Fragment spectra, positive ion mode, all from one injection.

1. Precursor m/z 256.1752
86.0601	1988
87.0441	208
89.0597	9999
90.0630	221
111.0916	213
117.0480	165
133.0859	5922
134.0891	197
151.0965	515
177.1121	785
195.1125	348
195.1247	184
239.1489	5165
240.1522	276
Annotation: Likely pentaethylene glycol, OCCOCCOCCOCCOCCO or a close isomer (C10H22O6, [M+NH4]+). Likely class: Organooxygen compounds. (p = 0.74). RT = 0.6 min.
Peak formulas, by exact mass: 239.1489 = C10H23O6+ loss of NH3; 177.1121 = C8H17O4+ loss of C2H9NO2; 151.0965 = C6H15O4+; 89.0597 = C4H9O2+
Structure candidates for C10H22O6 [M+NH4]+, most likely first: pentaethylene glycol, OCCOCCOCCOCCOCCO, p=0.45; none of these, p=0.55

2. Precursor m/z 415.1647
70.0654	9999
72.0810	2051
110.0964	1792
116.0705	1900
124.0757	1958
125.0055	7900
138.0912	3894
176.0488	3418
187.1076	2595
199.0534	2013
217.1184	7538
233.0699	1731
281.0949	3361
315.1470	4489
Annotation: Ion C17H27N4O6S+, likely [M+H]+ of C17H26N4O6S; structure open. A better scan would help confirm this. (p = 0.74). RT = 0.6 min.
Peak formulas, by exact mass: 315.1470 = C13H23N4O3S+; 281.0949 = C13H17N2O3S+; 217.1184 = C9H17N2O4+; 187.1076 = C8H15N2O3+; 138.0912 = C8H12NO+; 125.0055 = C6H5OS+; 124.0757 = C7H10NO+; 116.0705 = C5H10NO2+; 110.0964 = C7H12N+; 72.0810 = C4H10N+; 70.0654 = C4H8N+

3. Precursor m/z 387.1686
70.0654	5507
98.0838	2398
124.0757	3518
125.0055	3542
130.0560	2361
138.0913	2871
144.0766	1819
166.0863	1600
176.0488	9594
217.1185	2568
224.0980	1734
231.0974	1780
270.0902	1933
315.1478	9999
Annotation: By mass alone: 144.0766 C5H10N3O2+, 138.0913 C8H12NO+, 124.0757 C7H10NO+, 70.0654 C4H8N+. Tentative formulas, best first: C16H27N4O5S+, score 0.10. RT = 0.6 min

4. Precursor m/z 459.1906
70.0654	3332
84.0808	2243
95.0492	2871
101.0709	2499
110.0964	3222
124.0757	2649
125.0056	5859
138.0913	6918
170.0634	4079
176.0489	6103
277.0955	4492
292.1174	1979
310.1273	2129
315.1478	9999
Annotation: By mass alone: 138.0913 C8H12NO+, 124.0757 C7H10NO+, 110.0964 C7H12N+, 101.0709 C4H9N2O+, 95.0492 C6H7O+, 84.0808 C5H10N+, 70.0654 C4H8N+. Tentative formulas, best first: C19H31N4O7S+, score 0.17. RT = 0.6 min

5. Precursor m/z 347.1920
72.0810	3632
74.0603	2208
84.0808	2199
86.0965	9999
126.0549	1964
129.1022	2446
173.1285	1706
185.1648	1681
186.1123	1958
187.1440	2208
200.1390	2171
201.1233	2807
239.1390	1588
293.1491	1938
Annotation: Ion C14H27N4O6+, likely [M+H]+ of C14H26N4O6; structure open. A better scan would help confirm this. (p = 0.88). RT = 0.5 min.
Peak formulas, by exact mass: 239.1390 = C12H19N2O3+; 201.1233 = C9H17N2O3+; 200.1390 = C9H18N3O2+; 187.1440 = C9H19N2O2+; 186.1123 = C9H16NO3+; 185.1648 = C10H21N2O+; 173.1285 = C8H17N2O2+; 129.1022 = C6H13N2O+; 126.0549 = C6H8NO2+; 86.0965 = C5H12N+; 84.0808 = C5H10N+; 74.0603 = C3H8NO+; 72.0810 = C4H10N+

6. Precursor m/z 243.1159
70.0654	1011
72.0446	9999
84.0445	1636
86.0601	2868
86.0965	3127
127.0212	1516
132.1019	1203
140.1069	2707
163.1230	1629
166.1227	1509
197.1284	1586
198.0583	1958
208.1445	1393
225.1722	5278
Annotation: Best ion formula, uncertain: C11H19N2O2S+. (p = 0.55). RT = 0.6 min.
Peak formulas, by exact mass: 198.0583 = C9H12NO2S+ loss of C2H7N; 197.1284 = C10H17N2O2+ loss of CH2S; 166.1227 = C10H16NO+ loss of CH3NOS; 163.1230 = C10H15N2+ loss of CH4O2S; 140.1069 = C8H14NO+; 132.1019 = C6H14NO2+; 127.0212 = C6H7OS+; 86.0965 = C5H12N+; 86.0601 = C4H8NO+; 84.0445 = C4H6NO+; 72.0446 = C3H6NO+; 70.0654 = C4H8N+

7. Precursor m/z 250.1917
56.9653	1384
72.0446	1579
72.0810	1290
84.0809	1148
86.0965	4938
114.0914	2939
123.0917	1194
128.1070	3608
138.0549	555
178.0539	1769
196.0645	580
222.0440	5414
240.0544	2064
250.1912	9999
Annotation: Best ion formula, uncertain: C14H24N3O+. This ion alone may not settle the call. (p = 0.54). RT = 0.5 min.
Peak formulas, by exact mass: 250.1912 = C14H24N3O+ (precursor); 128.1070 = C7H14NO+; 123.0917 = C7H11N2+; 114.0914 = C6H12NO+; 86.0965 = C5H12N+; 84.0809 = C5H10N+; 72.0810 = C4H10N+; 72.0446 = C3H6NO+

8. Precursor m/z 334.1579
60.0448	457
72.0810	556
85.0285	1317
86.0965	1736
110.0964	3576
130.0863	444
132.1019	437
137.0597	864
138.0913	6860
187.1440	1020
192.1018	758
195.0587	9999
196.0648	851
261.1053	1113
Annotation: Tentative formulas, best first: C17H24N3O2S+, score 0.57. Top candidate: [M+H]+ of C17H23N3O2S. If C17H24N3O2S+: assigned ions: 261.1053 C14H17N2OS+, 195.0587 C9H11N2OS+, 192.1018 C11H14NO2+, 187.1440 C9H19N2O2+, 138.0913 C8H12NO+, 137.0597 C8H9O2+, 132.1019 C6H14NO2+, 130.0863 C6H12NO2+, 110.0964 C7H12N+, 86.0965 C5H12N+, 85.0285 C4H5O2+, 72.0810 C4H10N+, 60.0448 C2H6NO+. RT = 0.6 min

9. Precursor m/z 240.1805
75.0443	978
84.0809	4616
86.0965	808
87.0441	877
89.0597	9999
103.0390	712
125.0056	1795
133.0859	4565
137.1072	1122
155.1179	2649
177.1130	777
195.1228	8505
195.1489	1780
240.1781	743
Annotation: Best ion formula, uncertain: C10H26NO5+. (p = 0.82). RT = 0.5 min.
Peak formulas, by exact mass: 240.1781 = C10H26NO5+ (precursor); 195.1228 = C8H19O5+ loss of C2H7N; 177.1130 = C8H17O4+ loss of C2H9NO; 103.0390 = C4H7O3+; 89.0597 = C4H9O2+; 87.0441 = C4H7O2+; 75.0443 = C3H7O2+

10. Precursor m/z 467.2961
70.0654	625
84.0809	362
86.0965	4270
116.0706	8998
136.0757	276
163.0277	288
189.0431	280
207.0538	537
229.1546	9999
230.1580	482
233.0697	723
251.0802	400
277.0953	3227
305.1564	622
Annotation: By mass alone: 116.0706 C5H10NO2+, 86.0965 C5H12N+, 70.0654 C4H8N+. RT = 0.6 min

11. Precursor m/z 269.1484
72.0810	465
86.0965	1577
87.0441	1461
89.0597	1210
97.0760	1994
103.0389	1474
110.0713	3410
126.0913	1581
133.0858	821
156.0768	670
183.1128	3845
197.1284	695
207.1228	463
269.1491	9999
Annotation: By mass alone: 126.0913 C7H12NO+, 110.0713 C5H8N3+, 103.0389 C4H7O3+, 97.0760 C5H9N2+, 89.0597 C4H9O2+, 87.0441 C4H7O2+, 86.0965 C5H12N+, 72.0810 C4H10N+. RT = 0.5 min

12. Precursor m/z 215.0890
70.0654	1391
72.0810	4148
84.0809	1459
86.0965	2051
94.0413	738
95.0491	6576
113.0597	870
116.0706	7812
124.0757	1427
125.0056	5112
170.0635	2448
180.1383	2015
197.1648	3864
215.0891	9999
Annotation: By mass alone: 124.0757 C7H10NO+, 84.0809 C5H10N+, 72.0810 C4H10N+, 70.0654 C4H8N+. RT = 0.6 min

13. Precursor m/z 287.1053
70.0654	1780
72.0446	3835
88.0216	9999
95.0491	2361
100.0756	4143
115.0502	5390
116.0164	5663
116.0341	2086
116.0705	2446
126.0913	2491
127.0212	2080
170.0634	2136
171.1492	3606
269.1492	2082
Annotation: Best ion formula, uncertain: C12H19N2O4S+. Likely class: Carboxylic acids and derivatives. (p = 0.67). RT = 0.6 min.
Peak formulas, by exact mass: 171.1492 = C9H19N2O+; 170.0634 = C8H12NOS+; 127.0212 = C6H7OS+; 126.0913 = C7H12NO+; 116.0705 = C5H10NO2+; 116.0341 = C4H6NO3+; 116.0164 = C4H6NOS+; 115.0502 = C4H7N2O2+; 100.0756 = C5H10NO+; 95.0491 = C6H7O+; 88.0216 = C3H6NS+; 72.0446 = C3H6NO+; 70.0654 = C4H8N+

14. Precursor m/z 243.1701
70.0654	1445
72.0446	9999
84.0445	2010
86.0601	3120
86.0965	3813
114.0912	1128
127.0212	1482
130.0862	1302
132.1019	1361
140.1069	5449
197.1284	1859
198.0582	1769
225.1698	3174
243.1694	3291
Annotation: Best ion formula, uncertain: C12H23N2O3+. (p = 0.80). RT = 0.6 min.
Peak formulas, by exact mass: 243.1694 = C12H23N2O3+ (precursor); 197.1284 = C10H17N2O2+ loss of C2H6O; 140.1069 = C8H14NO+; 132.1019 = C6H14NO2+; 130.0862 = C6H12NO2+; 114.0912 = C6H12NO+; 86.0965 = C5H12N+; 86.0601 = C4H8NO+; 84.0445 = C4H6NO+; 72.0446 = C3H6NO+; 70.0654 = C4H8N+

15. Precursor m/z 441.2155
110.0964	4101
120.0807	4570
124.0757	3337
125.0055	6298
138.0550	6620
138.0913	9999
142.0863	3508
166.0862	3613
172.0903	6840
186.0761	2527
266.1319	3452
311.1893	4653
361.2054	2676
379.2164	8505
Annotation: Best ion formula, uncertain: C18H34NO11+. What was isolated is the M+1 isotope of that ion. (p = 0.66). RT = 0.5 min

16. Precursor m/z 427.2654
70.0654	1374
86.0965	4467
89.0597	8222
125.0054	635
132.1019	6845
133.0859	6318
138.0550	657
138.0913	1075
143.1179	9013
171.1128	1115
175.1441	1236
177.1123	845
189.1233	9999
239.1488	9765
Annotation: By mass alone: 171.1128 C8H15N2O2+, 143.1179 C7H15N2O+, 138.0913 C8H12NO+, 138.0550 C7H8NO2+, 132.1019 C6H14NO2+, 89.0597 C4H9O2+, 86.0965 C5H12N+, 70.0654 C4H8N+. RT = 0.6 min

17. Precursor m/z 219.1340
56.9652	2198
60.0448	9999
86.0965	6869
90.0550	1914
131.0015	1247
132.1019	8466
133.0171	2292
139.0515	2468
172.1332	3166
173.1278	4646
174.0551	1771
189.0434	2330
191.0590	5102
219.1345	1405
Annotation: [M+H]+ of C9H18N2O4; a weak lead is Serylleucine, CC(C)CC(NC(=O)C(N)CO)C(=O)O or something close to it. Likely class: Carboxylic acids and derivatives. (p = 0.63). RT = 0.6 min.
Peak formulas, by exact mass: 219.1345 = C9H19N2O4+ (precursor); 173.1278 = C8H17N2O2+ loss of CH2O2; 132.1019 = C6H14NO2+ loss of C3H5NO2; 90.0550 = C3H8NO2+; 86.0965 = C5H12N+; 60.0448 = C2H6NO+
Structure candidates for C9H18N2O4 [M+H]+, most likely first: Serylleucine, CC(C)CC(NC(=O)C(N)CO)C(=O)O, p=0.63; CC(C)CC(NC(=O)C(O)CN)C(=O)O, p=0.06; none of these, p=0.31

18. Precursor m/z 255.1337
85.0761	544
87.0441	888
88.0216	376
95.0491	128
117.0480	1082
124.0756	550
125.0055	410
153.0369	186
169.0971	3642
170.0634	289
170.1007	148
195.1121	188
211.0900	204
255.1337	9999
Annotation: Best ion formula, uncertain: C12H19N2O4+. (p = 0.64). RT = 0.5 min.
Peak formulas, by exact mass: 255.1337 = C12H19N2O4+ (precursor); 195.1121 = C10H15N2O2+ loss of C2H4O2; 169.0971 = C8H13N2O2+ loss of C4H6O2; 124.0756 = C7H10NO+; 87.0441 = C4H7O2+; 85.0761 = C4H9N2+

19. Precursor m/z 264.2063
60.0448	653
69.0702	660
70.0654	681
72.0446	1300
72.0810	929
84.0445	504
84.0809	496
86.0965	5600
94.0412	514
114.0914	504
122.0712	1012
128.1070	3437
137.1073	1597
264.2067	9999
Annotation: By mass alone: 137.1073 C8H13N2+, 128.1070 C7H14NO+, 122.0712 C6H8N3+, 114.0914 C6H12NO+, 86.0965 C5H12N+, 84.0809 C5H10N+, 84.0445 C4H6NO+, 72.0810 C4H10N+, 72.0446 C3H6NO+, 70.0654 C4H8N+, 69.0702 C5H9+, 60.0448 C2H6NO+. Tentative formulas, best first: C15H26N3O+, score 0.48. RT = 0.6 min

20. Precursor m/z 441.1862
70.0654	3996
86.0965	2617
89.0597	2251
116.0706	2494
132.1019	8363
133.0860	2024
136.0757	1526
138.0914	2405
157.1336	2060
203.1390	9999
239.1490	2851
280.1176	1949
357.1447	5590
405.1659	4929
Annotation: Best ion formula, uncertain: C20H29N2O9+. (p = 0.56). RT = 0.6 min.
Peak formulas, by exact mass: 405.1659 = C20H25N2O7+ loss of 2 H2O; 357.1447 = C19H21N2O5+ loss of CH8O4; 280.1176 = C14H18NO5+; 239.1490 = C10H23O6+; 203.1390 = C9H19N2O3+; 157.1336 = C8H17N2O+; 138.0914 = C8H12NO+; 136.0757 = C8H10NO+; 132.1019 = C6H14NO2+; 116.0706 = C5H10NO2+; 89.0597 = C4H9O2+; 86.0965 = C5H12N+; 70.0654 = C4H8N+
Structure candidates for C20H28N2O9 [M+H]+, most likely first: NC(Cc1ccc(O)cc1)C(=O)N1CCCC1C(=O)OCC1OC(O)C(O)C(O)C1O, p=0.09; O=C(CNC(Cc1ccc(O)cc1)C(=O)N1CCCC1C(=O)O)C(O)C(O)C(O)CO (in silico), p=0.06; O=C(O)C1CCCN1C(=O)C(Cc1ccc(O)cc1)NCC1(O)OC(CO)C(O)C1O (in silico), p=0.04; none of these, p=0.81

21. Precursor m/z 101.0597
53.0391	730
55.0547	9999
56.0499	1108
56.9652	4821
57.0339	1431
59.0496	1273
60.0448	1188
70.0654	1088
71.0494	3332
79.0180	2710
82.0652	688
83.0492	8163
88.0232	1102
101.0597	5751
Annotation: Mass differences fit H2O to 83.0492, CH2O to 71.0494, C2H2O to 59.0496, CH2O2 to 55.0547. By mass alone: 83.0492 C5H7O+, 71.0494 C4H7O+, 60.0448 C2H6NO+, 59.0496 C3H7O+, 57.0339 C3H5O+, 56.0499 C3H6N+, 55.0547 C4H7+, 53.0391 C4H5+. RT = 0.6 min

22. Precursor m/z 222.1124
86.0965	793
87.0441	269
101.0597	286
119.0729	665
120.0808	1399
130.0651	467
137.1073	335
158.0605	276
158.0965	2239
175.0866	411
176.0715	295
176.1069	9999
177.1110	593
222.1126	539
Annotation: Tentatively 2-(2-oxopropylamino)-3-phenylpropanoic acid, CC(=O)CNC(Cc1ccccc1)C(=O)O (C12H15NO3, [M+H]+). (p = 0.53). RT = 0.5 min.
Peak formulas, by exact mass: 222.1126 = C12H16NO3+ (precursor); 176.1069 = C11H14NO+ loss of CH2O2; 158.0965 = C11H12N+ loss of CH2O2 + H2O; 130.0651 = C9H8N+ loss of C3H8O3; 120.0808 = C8H10N+; 86.0965 = C5H12N+
Structure candidates for C12H15NO3 [M+H]+, most likely first: 2-(2-oxopropylamino)-3-phenylpropanoic acid, CC(=O)CNC(Cc1ccccc1)C(=O)O, p=0.53; none of these, p=0.47

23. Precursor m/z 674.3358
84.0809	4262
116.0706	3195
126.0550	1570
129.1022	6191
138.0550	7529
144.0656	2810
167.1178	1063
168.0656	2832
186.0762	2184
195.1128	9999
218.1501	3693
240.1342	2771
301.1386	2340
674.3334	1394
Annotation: Ion C28H48N7O12+, likely [M+H]+ of C28H47N7O12; structure open. Likely class: Carboxylic acids and derivatives. (p = 0.89). RT = 0.7 min.
Peak formulas, by exact mass: 674.3334 = C28H48N7O12+ (precursor); 301.1386 = C13H21N2O6+; 240.1342 = C11H18N3O3+; 218.1501 = C9H20N3O3+; 195.1128 = C10H15N2O2+; 186.0762 = C8H12NO4+; 168.0656 = C8H10NO3+; 167.1178 = C9H15N2O+; 144.0656 = C6H10NO3+; 138.0550 = C7H8NO2+; 129.1022 = C6H13N2O+; 126.0550 = C6H8NO2+; 116.0706 = C5H10NO2+; 84.0809 = C5H10N+
Structure candidates, most likely first: CC(=O)NC1C2OCC(O2)C(O)C1OC(C)C(=O)NC(C)C(=O)NC(CCC(=O)NC(CCCCN)C(=O)NC(C)C(=O)O)C(N)=O as [M+H]+ (in silico), p=0.15; CC(=O)NC1C(O)OC(CO)C(O)C1OC(C)C(=O)NC(C)C(=O)NC(CCC(=O)NC(CCCCN)C(=O)NC(C)C(=O)O)C(N)=O as [M+H-H2O]+, p=0.06; none of these, p=0.79

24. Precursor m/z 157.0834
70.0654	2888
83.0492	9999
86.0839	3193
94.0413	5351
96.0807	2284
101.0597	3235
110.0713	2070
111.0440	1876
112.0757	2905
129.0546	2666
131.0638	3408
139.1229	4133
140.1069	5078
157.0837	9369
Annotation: By mass alone: 112.0757 C6H10NO+, 111.0440 C6H7O2+, 110.0713 C5H8N3+, 101.0597 C5H9O2+, 83.0492 C5H7O+. RT = 0.6 min

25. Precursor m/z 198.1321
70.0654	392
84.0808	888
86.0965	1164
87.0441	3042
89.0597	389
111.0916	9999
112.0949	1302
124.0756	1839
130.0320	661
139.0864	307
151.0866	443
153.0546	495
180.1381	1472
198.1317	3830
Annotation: Best ion formula, uncertain: C10H17N2O2+. What was isolated is the M+1 isotope of that ion. (p = 0.83). RT = 0.5 min

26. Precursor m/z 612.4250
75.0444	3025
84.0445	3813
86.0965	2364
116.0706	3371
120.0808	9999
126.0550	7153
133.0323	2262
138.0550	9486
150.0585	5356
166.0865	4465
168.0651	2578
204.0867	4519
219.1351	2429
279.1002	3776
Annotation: By mass alone: 138.0550 C7H8NO2+, 126.0550 C6H8NO2+, 120.0808 C8H10N+, 116.0706 C5H10NO2+, 86.0965 C5H12N+, 84.0445 C4H6NO+, 75.0444 C3H7O2+. RT = 0.5 min

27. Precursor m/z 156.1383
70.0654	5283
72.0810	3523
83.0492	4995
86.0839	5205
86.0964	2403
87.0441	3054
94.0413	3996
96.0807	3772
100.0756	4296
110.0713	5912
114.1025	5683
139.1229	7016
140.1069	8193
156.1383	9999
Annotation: Ion C9H18NO+, likely [M+H]+ of C9H17NO; structure open. (p = 0.73). RT = 0.5 min.
Peak formulas, by exact mass: 156.1383 = C9H18NO+ (precursor); 140.1069 = C8H14NO+ loss of CH4; 100.0756 = C5H10NO+ loss of C4H8; 96.0807 = C6H10N+ loss of C3H8O; 86.0964 = C5H12N+ loss of C4H6O; 83.0492 = C5H7O+ loss of C4H11N; 72.0810 = C4H10N+ loss of C5H8O; 70.0654 = C4H8N+ loss of C5H10O

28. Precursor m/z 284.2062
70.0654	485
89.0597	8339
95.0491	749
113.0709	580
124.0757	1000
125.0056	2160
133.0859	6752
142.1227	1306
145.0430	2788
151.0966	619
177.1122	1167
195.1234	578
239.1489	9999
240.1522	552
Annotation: Tentatively 3,6,9,12,15-Pentaoxaheptadecan-1-ol, CCOCCOCCOCCOCCOCCO (C12H26O6, [M+NH4]+). Likely class: Organooxygen compounds. (p = 0.52). RT = 0.6 min.
Peak formulas, by exact mass: 239.1489 = C10H23O6+ loss of C2H7N; 195.1234 = C8H19O5+ loss of C4H11NO; 151.0966 = C6H15O4+; 95.0491 = C6H7O+; 89.0597 = C4H9O2+
Structure candidates for C12H26O6 [M+NH4]+, most likely first: 3,6,9,12,15-Pentaoxaheptadecan-1-ol, CCOCCOCCOCCOCCOCCO, p=0.52; none of these, p=0.48

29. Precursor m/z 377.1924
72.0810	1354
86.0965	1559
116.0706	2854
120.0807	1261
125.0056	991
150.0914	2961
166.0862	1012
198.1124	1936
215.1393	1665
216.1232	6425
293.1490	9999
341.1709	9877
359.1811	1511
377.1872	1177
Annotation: Ion C16H29N2O8+, likely [M+H]+ of C16H28N2O8; structure open. (p = 0.88). RT = 0.5 min.
Peak formulas, by exact mass: 359.1811 = C16H27N2O7+ loss of H2O; 341.1709 = C16H25N2O6+ loss of 2 H2O; 293.1490 = C15H21N2O4+ loss of CH8O4; 216.1232 = C10H18NO4+; 215.1393 = C10H19N2O3+; 198.1124 = C10H16NO3+; 166.0862 = C9H12NO2+; 150.0914 = C9H12NO+; 120.0807 = C8H10N+; 116.0706 = C5H10NO2+; 86.0965 = C5H12N+; 72.0810 = C4H10N+
Structure candidates for C16H28N2O8 [M+H]+, most likely first: CC(C)C(NCC(=O)C(O)C(O)C(O)CO)C(=O)N1CCCC1C(=O)O (in silico), p=0.09; CC(C)C(NCC1(O)OC(CO)C(O)C1O)C(=O)N1CCCC1C(=O)O (in silico), p=0.05; none of these, p=0.86

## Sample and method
Source: Homo sapiens
Mass spectrometer: Q Exactive
Study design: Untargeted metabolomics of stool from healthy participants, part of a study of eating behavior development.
Method: C18 RP-UHPLC, Q Exactive, positive mode
Clinical group: healthy
Material: stool
Extract: ethanol-water (9:1)
Project: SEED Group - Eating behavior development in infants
